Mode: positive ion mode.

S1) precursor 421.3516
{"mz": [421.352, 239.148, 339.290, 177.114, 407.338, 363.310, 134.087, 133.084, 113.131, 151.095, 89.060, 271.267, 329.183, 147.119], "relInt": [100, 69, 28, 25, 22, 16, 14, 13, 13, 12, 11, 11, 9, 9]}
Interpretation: Ion C23H49O6+, likely [M+H]+ of C23H48O6; structure open. Likely class: Organooxygen compounds. It comes off at 6.7 min.
Annotated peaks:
  m/z 113.131 C8H17+
  m/z 151.095 C6H15O4+
  m/z 239.148 C10H23O6+
  m/z 339.290 C21H39O3+ (C2H10O3 lost)
  m/z 363.310 C20H43O5+ (C3H6O lost)
  m/z 407.338 C22H47O6+ (CH2 lost)
  m/z 421.352 precursor
Chance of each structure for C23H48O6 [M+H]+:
  2-[2-[2-[2-(2-tridecoxyethoxy)ethoxy]ethoxy]ethoxy]ethanol, CCCCCCCCCCCCCOCCOCCOCCOCCOCCO (28%)
  CCCCCCCCOCCOCCOCCOCCOCCOCCCCC (11%)
  CCCCCCCOCCOCCOCCOCCOCCOCCCCCC (9%)
  CCCCCCCC(CCCCC)OCCOCCOCCOCCOCCO (5%)
  CCCCCCCCC(CCCC)OCCOCCOCCOCCOCCO (4%)
  none of these (43%)

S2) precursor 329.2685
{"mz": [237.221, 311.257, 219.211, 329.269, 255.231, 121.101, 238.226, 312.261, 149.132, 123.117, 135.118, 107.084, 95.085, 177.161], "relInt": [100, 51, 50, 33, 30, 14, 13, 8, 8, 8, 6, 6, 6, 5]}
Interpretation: Likely the lipid MG 16:1 (C19H36O4, [M+H]+). It comes off at 6.7 min.
Annotated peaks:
  m/z 95.085 C7H11+
  m/z 107.084 C8H11+
  m/z 121.101 C9H13+
  m/z 123.117 C9H15+
  m/z 135.118 C10H15+
  m/z 149.132 C11H17+
  m/z 219.211 C16H27+
  m/z 237.221 C16H29O+ (C3H8O3 lost)
  m/z 255.231 C16H31O2+ (C3H6O2 lost)
  m/z 311.257 C19H35O3+ (H2O lost)
  m/z 329.269 precursor

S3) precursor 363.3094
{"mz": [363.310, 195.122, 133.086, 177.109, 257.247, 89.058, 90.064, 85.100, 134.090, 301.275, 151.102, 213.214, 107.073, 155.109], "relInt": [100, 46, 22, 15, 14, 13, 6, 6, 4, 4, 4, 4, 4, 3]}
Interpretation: Likely 3,6,9,12-Tetraoxatetracosan-1-ol, CCCCCCCCCCCCOCCOCCOCCOCCO or a close isomer (C20H42O5, [M+H]+). This scan alone may not settle the call. It comes off at 6.7 min.
Annotated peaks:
  m/z 85.100 C6H13+
  m/z 195.122 C8H19O5+
  m/z 257.247 C16H33O2+
  m/z 301.275 C18H37O3+ (C2H6O2 lost)
  m/z 363.310 precursor
Chance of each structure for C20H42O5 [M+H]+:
  3,6,9,12-Tetraoxatetracosan-1-ol, CCCCCCCCCCCCOCCOCCOCCOCCO (35%)
  none of these (65%)

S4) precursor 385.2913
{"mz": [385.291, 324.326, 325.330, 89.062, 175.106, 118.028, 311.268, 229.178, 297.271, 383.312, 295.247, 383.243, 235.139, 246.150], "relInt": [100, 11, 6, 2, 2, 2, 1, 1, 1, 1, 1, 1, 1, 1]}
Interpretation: The ion is C20H42NaO5+. This ion alone may not settle the call. It comes off at 6.7 min.

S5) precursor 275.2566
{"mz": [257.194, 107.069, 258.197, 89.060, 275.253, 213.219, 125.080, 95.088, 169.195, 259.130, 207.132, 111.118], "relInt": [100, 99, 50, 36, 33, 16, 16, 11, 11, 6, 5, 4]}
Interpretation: Tentative composition C16H35O3+. This scan alone may not settle the call. It comes off at 6.7 min.

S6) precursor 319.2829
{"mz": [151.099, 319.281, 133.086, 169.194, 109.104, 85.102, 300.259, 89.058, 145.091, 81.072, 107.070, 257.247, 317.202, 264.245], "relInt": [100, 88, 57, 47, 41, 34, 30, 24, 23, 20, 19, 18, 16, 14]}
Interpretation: The ion is C18H39O4+. Possibly formed in the source. It comes off at 6.7 min.

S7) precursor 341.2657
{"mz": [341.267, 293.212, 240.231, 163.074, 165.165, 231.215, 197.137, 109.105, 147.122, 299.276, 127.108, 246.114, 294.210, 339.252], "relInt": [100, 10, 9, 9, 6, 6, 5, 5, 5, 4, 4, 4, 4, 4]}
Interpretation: Tentative composition C20H37O4+. This scan alone may not settle the call. It comes off at 6.7 min.

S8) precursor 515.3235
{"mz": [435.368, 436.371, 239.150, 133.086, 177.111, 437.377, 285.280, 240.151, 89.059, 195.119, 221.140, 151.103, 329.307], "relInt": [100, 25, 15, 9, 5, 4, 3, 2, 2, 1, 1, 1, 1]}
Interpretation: Tentatively CCCCCCCCCCCCCCOCCOCCOCCOCCOCCOS(=O)(=O)O or a related isomer (C24H50O9S, [M+H]+). It comes off at 6.7 min.
Annotated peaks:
  m/z 133.086 C6H13O3+
  m/z 177.111 C8H17O4+
  m/z 435.368 C24H51O6+ (SO3 lost)
Chance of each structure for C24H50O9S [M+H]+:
  CCCCCCCCCCCCCCOCCOCCOCCOCCOCCOS(=O)(=O)O (62%)
  none of these (38%)

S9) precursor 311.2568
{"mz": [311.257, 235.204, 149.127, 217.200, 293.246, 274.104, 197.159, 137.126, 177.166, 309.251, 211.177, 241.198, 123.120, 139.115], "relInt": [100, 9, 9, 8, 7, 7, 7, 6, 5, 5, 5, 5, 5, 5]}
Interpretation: The ion is C19H35O3+. It comes off at 6.7 min.

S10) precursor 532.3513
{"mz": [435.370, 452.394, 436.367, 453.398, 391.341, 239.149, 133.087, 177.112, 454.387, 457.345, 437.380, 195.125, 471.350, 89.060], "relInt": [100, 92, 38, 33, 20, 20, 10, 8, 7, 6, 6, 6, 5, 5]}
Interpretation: Tentatively CCCCCCCCCCCCCCOCCOCCOCCOCCOCCOS(=O)(=O)O or a related isomer (C24H50O9S, [M+NH4]+). It comes off at 6.7 min.

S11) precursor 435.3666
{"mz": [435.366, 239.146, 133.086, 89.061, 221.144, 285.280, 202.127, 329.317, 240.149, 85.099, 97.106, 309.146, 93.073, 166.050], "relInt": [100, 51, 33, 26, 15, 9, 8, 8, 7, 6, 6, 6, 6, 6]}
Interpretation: Ion C24H51O6+, likely [M+H]+ of C24H50O6; structure open. It comes off at 6.8 min.
Annotated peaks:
  m/z 239.146 C10H23O6+
  m/z 285.280 C18H37O2+
  m/z 435.366 precursor
Chance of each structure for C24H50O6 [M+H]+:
  CCCCCCCCCCCCCCOCCOCCOCCOCCOCCO (44%)
  CCCCCCCCOCCOCCOCCOCCOCCOCCCCCC (5%)
  CCCCCCCOCCOCCOCCOCCOCCOCCCCCCC (3%)
  none of these (48%)

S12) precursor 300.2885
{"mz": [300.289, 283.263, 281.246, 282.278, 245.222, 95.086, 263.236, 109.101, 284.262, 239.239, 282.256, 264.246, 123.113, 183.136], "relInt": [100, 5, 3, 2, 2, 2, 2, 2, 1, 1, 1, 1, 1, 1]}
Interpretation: Tentatively Palmitoylethanolamide, CCCCCCCCCCCCCCCC(=O)NCCO or a related isomer (C18H37NO2, [M+H]+). It comes off at 6.8 min.

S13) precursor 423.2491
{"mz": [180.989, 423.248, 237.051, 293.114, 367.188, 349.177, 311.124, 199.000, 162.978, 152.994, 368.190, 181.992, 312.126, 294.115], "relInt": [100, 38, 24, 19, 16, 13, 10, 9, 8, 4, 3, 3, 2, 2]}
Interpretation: Likely dibutyl 2-dibutoxyphosphorylbutanedioate, CCCCOC(=O)CC(C(=O)OCCCC)P(=O)(OCCCC)OCCCC (C20H39O7P, [M+H]+). It comes off at 6.8 min.
Annotated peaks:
  m/z 162.978 C4H4O5P+
  m/z 180.989 C4H6O6P+
  m/z 199.000 C4H8O7P+
  m/z 237.051 C8H14O6P+
  m/z 293.114 C12H22O6P+
  m/z 311.124 C12H24O7P+
  m/z 349.177 C16H30O6P+ (C4H10O lost)
  m/z 367.188 C16H32O7P+ (C4H8 lost)
  m/z 423.248 precursor
Chance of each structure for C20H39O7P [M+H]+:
  dibutyl 2-dibutoxyphosphorylbutanedioate, CCCCOC(=O)CC(C(=O)OCCCC)P(=O)(OCCCC)OCCCC (76%)
  none of these (24%)

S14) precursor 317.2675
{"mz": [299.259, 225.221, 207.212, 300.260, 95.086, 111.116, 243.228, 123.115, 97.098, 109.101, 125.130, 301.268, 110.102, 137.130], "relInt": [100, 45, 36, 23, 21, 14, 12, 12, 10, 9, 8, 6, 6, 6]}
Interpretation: Ion C18H37O4+, likely [M+H]+ of C18H36O4; structure open. This scan alone may not settle the call. It comes off at 6.8 min.
Annotated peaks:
  m/z 95.086 C7H11+
  m/z 109.101 C8H13+
  m/z 111.116 C8H15+
  m/z 225.221 C15H29O+ (C3H8O3 lost)
  m/z 299.259 C18H35O3+ (H2O lost)

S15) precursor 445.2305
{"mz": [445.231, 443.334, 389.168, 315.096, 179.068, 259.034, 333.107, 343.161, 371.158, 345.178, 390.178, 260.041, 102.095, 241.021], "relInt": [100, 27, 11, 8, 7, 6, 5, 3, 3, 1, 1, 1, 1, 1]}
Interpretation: Tentative composition C20H39NaO7P+. It comes off at 6.8 min.
Annotated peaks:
  m/z 259.034 C8H13NaO6P+
  m/z 315.096 C12H21NaO6P+
  m/z 333.107 C12H23NaO7P+
  m/z 343.161 C15H29NaO5P+
  m/z 345.178 C15H31NaO5P+
  m/z 371.158 C16H29NaO6P+ (C4H10O lost)
  m/z 389.168 C16H31NaO7P+ (C4H8 lost)
  m/z 445.231 precursor

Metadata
Sample origin: Homo sapiens
MS platform: maXis
Preparation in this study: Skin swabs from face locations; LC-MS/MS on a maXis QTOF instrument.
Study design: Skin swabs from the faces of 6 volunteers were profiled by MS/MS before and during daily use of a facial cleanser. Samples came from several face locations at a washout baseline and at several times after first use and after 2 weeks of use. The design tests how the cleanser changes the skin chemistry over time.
Material: facial skin swab
Time: day 1, 24 hours after first use
Treatment: Colgate facial cleanser
Data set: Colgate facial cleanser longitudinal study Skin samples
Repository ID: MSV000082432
